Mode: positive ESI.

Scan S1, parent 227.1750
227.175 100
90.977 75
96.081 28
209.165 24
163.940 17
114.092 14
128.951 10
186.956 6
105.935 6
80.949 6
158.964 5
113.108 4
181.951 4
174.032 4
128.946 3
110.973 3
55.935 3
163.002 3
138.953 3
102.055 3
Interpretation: Best ion formula, uncertain: C12H23N2O2+. Observed at 0.9 min.

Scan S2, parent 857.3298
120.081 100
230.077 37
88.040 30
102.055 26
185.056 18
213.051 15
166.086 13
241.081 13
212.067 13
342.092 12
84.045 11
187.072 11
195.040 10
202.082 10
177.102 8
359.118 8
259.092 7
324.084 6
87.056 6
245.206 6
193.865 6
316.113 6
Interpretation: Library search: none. No formula scored well. By mass alone: 120.081 C8H10N+, 102.055 C4H8NO2+, 88.040 C3H6NO2+, 87.056 C3H7N2O+, 84.045 C4H6NO+. Commonly read as 120.081 (phenylalanine immonium), though other structures fit. Observed at 3.0 min.

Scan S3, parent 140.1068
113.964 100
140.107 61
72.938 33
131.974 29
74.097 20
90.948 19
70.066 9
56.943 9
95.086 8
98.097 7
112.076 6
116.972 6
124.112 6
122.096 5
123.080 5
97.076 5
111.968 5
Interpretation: Best ion formula, uncertain: C8H14NO+. Much of the strong signal is not assigned to this ion. Observed at 2.8 min.

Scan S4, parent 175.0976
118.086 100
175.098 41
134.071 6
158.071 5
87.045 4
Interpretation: Best ion formula, uncertain: C9H11N4+. Another ion of the same compound would help confirm this. Much of the strong signal is not assigned to this ion. Observed at 8.3 min.

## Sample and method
Species: Homo sapiens
Instrument: Q Exactive
Material: blood plasma
Dataset: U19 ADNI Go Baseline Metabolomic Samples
